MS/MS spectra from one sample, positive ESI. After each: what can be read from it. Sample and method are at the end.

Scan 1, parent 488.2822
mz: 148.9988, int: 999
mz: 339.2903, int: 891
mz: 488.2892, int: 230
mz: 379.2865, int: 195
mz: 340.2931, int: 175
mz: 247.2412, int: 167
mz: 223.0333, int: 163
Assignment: The ion is C23H45NaO7P+. What was isolated is the M+1 isotope of that ion. RT 482 s.

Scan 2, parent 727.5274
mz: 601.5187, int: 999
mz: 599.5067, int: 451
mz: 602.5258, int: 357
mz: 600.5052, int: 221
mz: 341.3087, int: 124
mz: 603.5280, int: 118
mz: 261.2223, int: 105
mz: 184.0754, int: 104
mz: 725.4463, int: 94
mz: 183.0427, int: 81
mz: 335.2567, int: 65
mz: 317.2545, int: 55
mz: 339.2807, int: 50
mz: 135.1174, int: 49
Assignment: Likely formula C41H75O8P ([M+H]+, ion C41H76O8P+). RT 538 s.
Assigned peaks: 135.1174 C10H15+; 183.0427 C5H12O5P+; 261.2223 C18H29O+; 601.5187 C39H69O4+; 602.5258 C39H70O4+•
Ranked candidates for C41H75O8P [M+H]+: 0.30 CCCCCC=CCC=CCCCCCCCC(=O)OC(COC(=O)CCCCCCCC=CCCCCCCCC)COP(=O)(O)OCC; 0.04 CCCCCC=CCC=CCCCCCCCCCC(=O)OC(COC(=O)CCCCCCCC=CCCCCCC)COP(=O)(O)OCC; 0.66 something else

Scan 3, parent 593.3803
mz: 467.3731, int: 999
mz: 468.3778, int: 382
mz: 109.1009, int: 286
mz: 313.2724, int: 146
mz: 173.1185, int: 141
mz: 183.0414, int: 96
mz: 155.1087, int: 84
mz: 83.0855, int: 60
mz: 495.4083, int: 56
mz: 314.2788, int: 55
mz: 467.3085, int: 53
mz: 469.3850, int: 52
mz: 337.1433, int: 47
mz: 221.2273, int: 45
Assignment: Small ions: 109.1009 C8H13+, 83.0855 C6H11+. RT 555 s.

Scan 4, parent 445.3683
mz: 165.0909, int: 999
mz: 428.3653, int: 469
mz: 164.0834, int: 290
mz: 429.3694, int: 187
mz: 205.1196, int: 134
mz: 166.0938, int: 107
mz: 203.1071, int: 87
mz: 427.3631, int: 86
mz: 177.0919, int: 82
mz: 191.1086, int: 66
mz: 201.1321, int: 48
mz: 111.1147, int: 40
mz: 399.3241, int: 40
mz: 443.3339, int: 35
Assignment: Likely formula C29H48O3 ([M+H]+, ion C29H49O3+). RT 569 s.
Assigned peaks: 164.0834 C10H12O2+•; 165.0909 C10H13O2+; 177.0919 C11H13O2+; 203.1071 C13H15O2+; 428.3653 C29H48O2+•
Ranked candidates for C29H48O3 [M+H]+: 0.17 Cc1c(C)c2c(c(C)c1O)CC(=O)C(C)(CCCC(C)CCCC(C)CCCC(C)C)O2; 0.06 Cc1c(C)c2c(c(C)c1O)CCC(C)(CCCC(C)CCCC(C)CCCC1(C)CO1)O2 (in silico); 0.77 something else

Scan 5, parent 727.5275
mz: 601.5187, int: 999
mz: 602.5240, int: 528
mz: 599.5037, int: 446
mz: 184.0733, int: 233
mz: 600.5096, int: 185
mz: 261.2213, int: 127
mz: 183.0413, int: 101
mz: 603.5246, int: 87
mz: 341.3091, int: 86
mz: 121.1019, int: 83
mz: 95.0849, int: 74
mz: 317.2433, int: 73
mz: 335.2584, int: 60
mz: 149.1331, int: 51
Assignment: Likely formula C41H75O8P ([M+H]+, ion C41H76O8P+). RT 570 s.
Assigned peaks: 95.0849 C7H11+; 121.1019 C9H13+; 149.1331 C11H17+; 183.0413 C5H12O5P+; 184.0733 C9H12O4+•; 261.2213 C18H29O+; 335.2584 C21H35O3+; 599.5037 C39H67O4+; 601.5187 C39H69O4+
Ranked candidates for C41H75O8P [M+H]+: 0.30 CCC=CCC=CCC=CCCCCCCCC(=O)OC(COC(=O)CCCCCCCCCCCCCCCCC)COP(=O)(O)OCC; 0.05 CCCCCC=CCC=CCCCCCCCCCC(=O)OC(COC(=O)CCCCCCCC=CCCCCCC)COP(=O)(O)OCC; 0.65 something else

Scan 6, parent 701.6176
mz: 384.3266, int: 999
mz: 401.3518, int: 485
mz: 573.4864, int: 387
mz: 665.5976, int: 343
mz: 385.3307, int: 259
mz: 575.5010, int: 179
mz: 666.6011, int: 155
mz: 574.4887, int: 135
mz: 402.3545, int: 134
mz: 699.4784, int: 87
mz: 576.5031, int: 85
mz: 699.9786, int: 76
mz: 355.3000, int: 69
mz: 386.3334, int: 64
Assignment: Ion formula probably C44H81N2O4+. RT 577 s.
Assigned peaks: 355.3000 C25H39O+; 384.3266 C26H42NO+; 401.3518 C26H45N2O+; 573.4864 C37H65O4+; 665.5976 C44H77N2O2+ (loss of 2 H2O)
Ranked candidates for C44H80N2O4 [M+H]+: 0.14 CCCCCCC(O)CCCCCCCCCCC(=O)NCc1cccc(CNC(=O)CCCCCCCCCCC(O)CCCCCC)c1; 0.08 CCCCCCC(O)CCCCCCCCCCC(=O)NCc1ccc(CNC(=O)CCCCCCCCCCC(O)CCCCCC)cc1; 0.78 something else

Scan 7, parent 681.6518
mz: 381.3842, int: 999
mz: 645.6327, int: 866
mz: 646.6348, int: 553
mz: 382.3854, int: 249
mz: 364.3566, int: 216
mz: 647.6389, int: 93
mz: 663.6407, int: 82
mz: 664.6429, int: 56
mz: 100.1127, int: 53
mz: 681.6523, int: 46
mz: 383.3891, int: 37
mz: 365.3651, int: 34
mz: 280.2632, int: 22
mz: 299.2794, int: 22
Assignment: Tentatively CCCCCCC(O)CCCCCCCCCCC(=O)NCCCCCCNC(=O)CCCCCCCCCCC(O)CCCCCC or a related isomer (C42H84N2O4, [M+H]+). RT 580 s.

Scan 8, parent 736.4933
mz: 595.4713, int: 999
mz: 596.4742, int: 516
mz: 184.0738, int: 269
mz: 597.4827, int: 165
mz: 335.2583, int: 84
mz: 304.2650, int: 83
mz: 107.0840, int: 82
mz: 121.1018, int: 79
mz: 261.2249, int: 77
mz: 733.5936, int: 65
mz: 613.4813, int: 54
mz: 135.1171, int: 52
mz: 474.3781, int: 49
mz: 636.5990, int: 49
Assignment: The ion is C41H71NO8P+. RT 585 s.

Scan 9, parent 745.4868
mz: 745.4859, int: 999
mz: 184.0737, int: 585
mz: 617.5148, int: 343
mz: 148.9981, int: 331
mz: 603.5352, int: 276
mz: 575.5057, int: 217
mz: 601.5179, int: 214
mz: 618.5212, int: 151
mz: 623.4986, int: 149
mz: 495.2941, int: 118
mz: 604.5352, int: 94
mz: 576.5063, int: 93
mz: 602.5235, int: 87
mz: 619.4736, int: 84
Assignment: Not annotated. RT 602 s.

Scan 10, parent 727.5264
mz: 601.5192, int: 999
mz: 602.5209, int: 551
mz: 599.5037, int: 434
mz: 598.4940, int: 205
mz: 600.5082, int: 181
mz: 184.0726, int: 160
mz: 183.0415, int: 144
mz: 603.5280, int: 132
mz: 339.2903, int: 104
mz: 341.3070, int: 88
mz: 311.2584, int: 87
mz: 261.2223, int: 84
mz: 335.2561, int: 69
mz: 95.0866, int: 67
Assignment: Likely formula C41H75O8P ([M+H]+, ion C41H76O8P+). RT 603 s.
Assigned peaks: 183.0415 C5H12O5P+; 184.0726 C9H12O4+•; 261.2223 C18H29O+; 311.2584 C19H35O3+; 339.2903 C21H39O3+; 598.4940 C39H66O4+•; 599.5037 C39H67O4+; 601.5192 C39H69O4+
Ranked candidates for C41H75O8P [M+H]+: 0.30 CCCCCC=CCC=CCCCCCCCC(=O)OC(COC(=O)CCCCCCCC=CCCCCCCCC)COP(=O)(O)OCC; 0.04 CCCCCC=CCC=CCCCCCCCCCC(=O)OC(COC(=O)CCCCCCCC=CCCCCCC)COP(=O)(O)OCC; 0.66 something else

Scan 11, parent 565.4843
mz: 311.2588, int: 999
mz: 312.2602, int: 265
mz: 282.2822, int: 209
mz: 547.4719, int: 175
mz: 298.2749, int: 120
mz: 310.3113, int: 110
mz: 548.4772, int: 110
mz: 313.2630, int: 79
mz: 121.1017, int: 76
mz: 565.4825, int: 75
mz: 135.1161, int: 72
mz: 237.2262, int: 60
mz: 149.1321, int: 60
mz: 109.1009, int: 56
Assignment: Formula candidates: C35H65O5+ (37% of fragment height). Top candidate: [M+H]+ of C35H64O5. Assuming C35H65O5+: assigned ions: 547.4719 C35H63O4+, 311.2588 C19H35O3+, 149.1321 C11H17+, 135.1161 C10H15+, 121.1017 C9H13+, 109.1009 C8H13+. RT 607 s.

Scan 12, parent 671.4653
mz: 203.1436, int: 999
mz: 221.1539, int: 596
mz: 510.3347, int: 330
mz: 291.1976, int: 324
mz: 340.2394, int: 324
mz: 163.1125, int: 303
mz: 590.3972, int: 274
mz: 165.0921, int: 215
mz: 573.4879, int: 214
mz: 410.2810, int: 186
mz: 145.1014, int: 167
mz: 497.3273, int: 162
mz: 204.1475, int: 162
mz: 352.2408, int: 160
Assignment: Ion formula probably C37H68O8P+. The call may need more than this one scan. RT 609 s.
Assigned peaks: 145.1014 C11H13+; 163.1125 C11H15O+; 165.0921 C10H13O2+; 203.1436 C14H19O+; 221.1539 C14H21O2+; 340.2394 C23H32O2+•; 352.2408 C24H32O2+•; 573.4879 C37H65O4+ (loss of H3PO4)

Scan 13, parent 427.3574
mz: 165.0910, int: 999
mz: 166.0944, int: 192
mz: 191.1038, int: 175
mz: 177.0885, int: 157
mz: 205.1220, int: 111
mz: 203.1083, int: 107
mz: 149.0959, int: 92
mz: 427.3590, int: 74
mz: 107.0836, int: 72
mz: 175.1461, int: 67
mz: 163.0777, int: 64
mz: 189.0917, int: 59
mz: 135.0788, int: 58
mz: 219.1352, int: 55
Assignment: The ion is C29H47O2+. A better scan would help confirm this. RT 619 s.
Assigned peaks: 149.0959 C10H13O+; 165.0910 C10H13O2+; 189.0917 C12H13O2+; 205.1220 C13H17O2+; 427.3590 C29H47O2+ (precursor)
Ranked candidates for C29H46O2 [M+H]+: 0.42 CC(C)=CCCC(C)=CCCC(C)CCCC1(C)CCc2c(C)c(O)c(C)c(C)c2O1; 0.06 CC(C)=CCCC(C)=CCCC(C)=CCCC(C)CCc1c(C)c(O)c(C)c(C)c1O; 0.52 something else

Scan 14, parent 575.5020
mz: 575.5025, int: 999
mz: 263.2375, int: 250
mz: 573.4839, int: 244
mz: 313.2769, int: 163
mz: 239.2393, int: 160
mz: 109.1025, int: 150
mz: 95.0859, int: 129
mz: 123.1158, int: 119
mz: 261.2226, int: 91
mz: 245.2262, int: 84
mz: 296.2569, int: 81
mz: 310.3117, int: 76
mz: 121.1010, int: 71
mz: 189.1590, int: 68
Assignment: Ion formula probably C37H67O4+. A better scan would help confirm this. RT 638 s.

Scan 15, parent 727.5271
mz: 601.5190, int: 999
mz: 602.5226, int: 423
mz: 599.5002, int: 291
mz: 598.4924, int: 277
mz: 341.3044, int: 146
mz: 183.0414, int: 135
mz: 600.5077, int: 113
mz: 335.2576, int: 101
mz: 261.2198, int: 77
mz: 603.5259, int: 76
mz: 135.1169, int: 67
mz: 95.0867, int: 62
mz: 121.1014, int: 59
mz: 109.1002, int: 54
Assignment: Likely formula C41H75O8P ([M+H]+, ion C41H76O8P+). RT 638 s.
Assigned peaks: 121.1014 C9H13+; 135.1169 C10H15+; 183.0414 C5H12O5P+; 335.2576 C21H35O3+; 341.3044 C21H41O3+; 601.5190 C39H69O4+
Ranked candidates for C41H75O8P [M+H]+: 0.30 CCC=CCC=CCC=CCCCCCCCC(=O)OC(COC(=O)CCCCCCCCCCCCCCCCC)COP(=O)(O)OCC; 0.05 CCCCCC=CCC=CCCCCCCCCCC(=O)OC(COC(=O)CCCCCCCC=CCCCCCC)COP(=O)(O)OCC; 0.65 something else

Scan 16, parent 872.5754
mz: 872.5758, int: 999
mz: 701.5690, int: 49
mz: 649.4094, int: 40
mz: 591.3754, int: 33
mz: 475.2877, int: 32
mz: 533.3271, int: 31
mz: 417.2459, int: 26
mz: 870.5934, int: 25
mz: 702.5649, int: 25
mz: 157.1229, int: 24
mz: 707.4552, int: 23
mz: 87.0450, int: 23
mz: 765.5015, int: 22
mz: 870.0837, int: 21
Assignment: Small ions: 157.1229 C9H17O2+. RT 657 s.

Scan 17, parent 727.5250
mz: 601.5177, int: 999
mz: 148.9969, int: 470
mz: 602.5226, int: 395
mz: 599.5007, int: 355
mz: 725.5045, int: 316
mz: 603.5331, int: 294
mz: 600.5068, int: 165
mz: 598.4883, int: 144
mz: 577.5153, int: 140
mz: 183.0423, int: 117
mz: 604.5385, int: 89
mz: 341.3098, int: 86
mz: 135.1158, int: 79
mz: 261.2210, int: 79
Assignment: Ion formula probably C41H76O8P+. This ion alone may not settle the call. RT 677 s.

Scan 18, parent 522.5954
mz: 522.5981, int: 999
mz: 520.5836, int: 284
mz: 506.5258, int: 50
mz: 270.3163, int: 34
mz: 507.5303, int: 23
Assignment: Reads as inorganic or metal-containing ion. RT 685 s.

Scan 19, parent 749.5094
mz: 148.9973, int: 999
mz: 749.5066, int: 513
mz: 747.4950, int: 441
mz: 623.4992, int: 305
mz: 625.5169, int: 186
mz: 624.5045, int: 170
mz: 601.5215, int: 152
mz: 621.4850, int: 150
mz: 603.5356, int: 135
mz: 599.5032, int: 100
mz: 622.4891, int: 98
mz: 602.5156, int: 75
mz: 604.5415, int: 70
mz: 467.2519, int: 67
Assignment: Likely formula C41H75O8P ([M+Na]+, ion C41H75NaO8P+). Class: Glycerophospholipids. RT 688 s.
Assigned peaks: 148.9973 C2H7NaO4P+; 467.2519 C23H41NaO6P+; 601.5215 C39H69O4+; 603.5356 C39H71O4+; 625.5169 C39H70NaO4+; 749.5066 C41H75NaO8P+ (precursor)
Ranked candidates for C41H75O8P [M+Na]+: 0.30 CCCCCC=CCC=CCCCCCCCC(=O)OC(COC(=O)CCCCCCCC=CCCCCCCCC)COP(=O)(O)OCC; 0.08 CCC=CCC=CCC=CCCCCCCCCCC(=O)OC(COC(=O)CCCCCCCCCCCCCCC)COP(=O)(O)OCC; 0.04 CCCC=CCC=CCCCCCCCC(=O)OC(COC(=O)CCCCCCCCCC=CCCCCCCCC)COP(=O)(O)OCC; 0.58 something else

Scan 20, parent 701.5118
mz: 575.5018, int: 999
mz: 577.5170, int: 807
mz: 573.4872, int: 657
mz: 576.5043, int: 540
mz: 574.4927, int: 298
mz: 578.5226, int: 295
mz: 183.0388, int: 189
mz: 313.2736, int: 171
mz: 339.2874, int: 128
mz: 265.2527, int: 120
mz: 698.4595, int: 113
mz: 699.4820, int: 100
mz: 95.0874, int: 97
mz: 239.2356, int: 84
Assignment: Likely formula C39H73O8P ([M+H]+, ion C39H74O8P+). RT 699 s.
Assigned peaks: 265.2527 C18H33O+; 313.2736 C19H37O3+; 573.4872 C37H65O4+; 575.5018 C37H67O4+
Ranked candidates for C39H73O8P [M+H]+: 0.30 1-palmitoyl-2-linoleoyl-glycero-3-phosphoethanol, CCCCCC=CCC=CCCCCCCCC(=O)OC(COC(=O)CCCCCCCCCCCCCCC)COP(=O)(O)OCC; 0.13 CCCCCC=CCC=CCCCCCCCC(=O)OCC(COP(=O)(O)OCC)OC(=O)CCCCCCCCCCCCCCC; 0.03 CCCCCC=CCC=CCCCCCCCC(=O)OC(COC(=O)C(C)CCCCCCCCCCCCC)COP(=O)(O)OCC; 0.54 something else

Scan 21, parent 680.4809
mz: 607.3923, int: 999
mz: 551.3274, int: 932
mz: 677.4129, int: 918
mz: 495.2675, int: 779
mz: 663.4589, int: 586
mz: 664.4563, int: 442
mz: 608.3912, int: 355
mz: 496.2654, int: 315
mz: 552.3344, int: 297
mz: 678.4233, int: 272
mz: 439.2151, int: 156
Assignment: Ion formula probably C42H67NO4P+. A better scan would help confirm this. RT 713 s.

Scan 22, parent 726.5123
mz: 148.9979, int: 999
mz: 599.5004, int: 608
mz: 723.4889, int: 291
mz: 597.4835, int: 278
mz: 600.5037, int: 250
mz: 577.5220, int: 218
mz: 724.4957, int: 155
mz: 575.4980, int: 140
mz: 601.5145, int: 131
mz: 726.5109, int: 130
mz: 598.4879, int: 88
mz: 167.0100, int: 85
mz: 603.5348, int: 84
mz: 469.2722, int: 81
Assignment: Ion formula probably C38H73NNaO10+. The call may need more than this one scan. RT 722 s.

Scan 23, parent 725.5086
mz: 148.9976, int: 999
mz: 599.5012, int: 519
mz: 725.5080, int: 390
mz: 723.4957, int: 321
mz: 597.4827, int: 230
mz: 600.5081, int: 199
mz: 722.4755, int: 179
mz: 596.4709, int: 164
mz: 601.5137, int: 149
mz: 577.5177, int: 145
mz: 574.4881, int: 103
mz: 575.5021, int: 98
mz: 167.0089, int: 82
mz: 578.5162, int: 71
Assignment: Likely formula C39H75O8P ([M+Na]+, ion C39H75NaO8P+). Class: Glycerophospholipids. RT 729 s.
Assigned peaks: 148.9976 C2H7NaO4P+; 167.0089 C2H9NaO5P+; 599.5012 C37H68NaO4+; 725.5080 C39H75NaO8P+ (precursor)
Ranked candidates for C39H75O8P [M+Na]+: 0.30 1-palmitoyl-2-oleoyl-glycero-3-phosphoethanol, CCCCCCCCC=CCCCCCCCC(=O)OC(COC(=O)CCCCCCCCCCCCCCC)COP(=O)(O)OCC; 0.11 CCCCCCCCC=CCCCCCCCC(=O)OCC(COP(=O)(O)OCC)OC(=O)CCCCCCCCCCCCCCC; 0.59 something else

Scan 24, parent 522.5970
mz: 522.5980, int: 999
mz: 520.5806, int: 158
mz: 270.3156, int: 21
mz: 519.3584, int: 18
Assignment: The ion is C36H76N+. RT 735 s.

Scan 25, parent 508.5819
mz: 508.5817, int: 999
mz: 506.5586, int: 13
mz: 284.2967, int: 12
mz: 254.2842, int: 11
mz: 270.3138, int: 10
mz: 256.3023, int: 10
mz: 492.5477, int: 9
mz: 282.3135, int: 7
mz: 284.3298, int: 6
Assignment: Ion formula probably C35H74N+. A better scan would help confirm this. RT 743 s.

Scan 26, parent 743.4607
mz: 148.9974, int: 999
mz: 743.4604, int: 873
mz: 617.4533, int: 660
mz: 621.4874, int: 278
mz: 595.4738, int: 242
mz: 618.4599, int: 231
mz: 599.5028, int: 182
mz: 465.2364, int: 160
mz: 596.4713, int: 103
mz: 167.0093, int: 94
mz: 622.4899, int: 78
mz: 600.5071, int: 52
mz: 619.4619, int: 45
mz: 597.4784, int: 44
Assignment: Tentatively CCC=CCC=CCC=CCCCCCCCC(=O)OCC(COP(=O)(O)OCC)OC(=O)CCCCCCCC=CCC=CCC=CCC or a related isomer (C41H69O8P, [M+Na]+). RT 778 s.
Assigned peaks: 148.9974 C2H7NaO4P+; 465.2364 C23H39NaO6P+; 595.4738 C39H63O4+; 621.4874 C39H66NaO4+; 743.4604 C41H69NaO8P+ (precursor)
Ranked candidates for C41H69O8P [M+Na]+: 0.52 CCC=CCC=CCC=CCCCCCCCC(=O)OCC(COP(=O)(O)OCC)OC(=O)CCCCCCCC=CCC=CCC=CCC; 0.11 CCC=CCC=CCC=CCCCCCCCCCC(=O)OC(COC(=O)CCCCCC=CCC=CCC=CCC)COP(=O)(O)OCC; 0.37 something else

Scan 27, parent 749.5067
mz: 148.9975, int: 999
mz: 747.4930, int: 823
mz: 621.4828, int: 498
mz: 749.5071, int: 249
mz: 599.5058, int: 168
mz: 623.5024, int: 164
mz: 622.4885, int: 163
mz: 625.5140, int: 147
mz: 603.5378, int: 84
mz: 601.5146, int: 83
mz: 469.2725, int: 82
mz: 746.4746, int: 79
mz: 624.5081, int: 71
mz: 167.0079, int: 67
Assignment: Likely formula C41H75O8P ([M+Na]+, ion C41H75NaO8P+). RT 778 s.

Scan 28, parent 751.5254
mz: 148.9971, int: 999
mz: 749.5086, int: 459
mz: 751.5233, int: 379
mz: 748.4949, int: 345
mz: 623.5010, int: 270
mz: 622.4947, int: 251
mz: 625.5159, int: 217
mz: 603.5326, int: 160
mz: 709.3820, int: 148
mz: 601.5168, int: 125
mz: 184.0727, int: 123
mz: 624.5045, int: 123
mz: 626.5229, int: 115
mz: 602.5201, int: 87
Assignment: Likely formula C41H77O8P ([M+Na]+, ion C41H77NaO8P+). RT 787 s.
Assigned peaks: 148.9971 C2H7NaO4P+; 184.0727 C9H12O4+•; 601.5168 C37H70NaO4+; 603.5326 C37H72NaO4+; 626.5229 C39H71NaO4+•; 751.5233 C41H77NaO8P+ (precursor)
Ranked candidates for C41H77O8P [M+Na]+: 0.30 CCCCCCCCC=CCCCCCCCC(=O)OCC(COP(=O)(O)OCC)OC(=O)CCCCCCCC=CCCCCCCCC; 0.07 CCCCCCCCC=CCCCCCCCC(=O)OCC(COP(=O)(OC)OC)OC(=O)CCCCCCCC=CCCCCCCCC; 0.63 something else

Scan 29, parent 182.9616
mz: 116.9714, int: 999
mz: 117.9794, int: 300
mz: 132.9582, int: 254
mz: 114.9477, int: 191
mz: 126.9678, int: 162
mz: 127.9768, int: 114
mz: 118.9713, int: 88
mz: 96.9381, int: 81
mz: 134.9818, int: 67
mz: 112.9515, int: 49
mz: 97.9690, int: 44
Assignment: Reads as inorganic or metal-containing ion. RT 791 s.

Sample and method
Source given for the study: food metagenome
Mass spectrometer: maXis
Preparation in this study: Food samples extracted and analysed by untargeted LC-MS/MS on a Bruker maXis qTOF; injection volume and dilution vary between runs.
Study design: A diverse collection of food and beverage samples (fruit, vegetables, meat, fish, dairy, tea, coffee) was profiled by LC-MS for the Global FoodOmics project. The data support a Qemistree molecular-family analysis of food chemistry rather than a controlled comparison.
Material: Mango_raw
Study: Qemistree Food data set with inputs
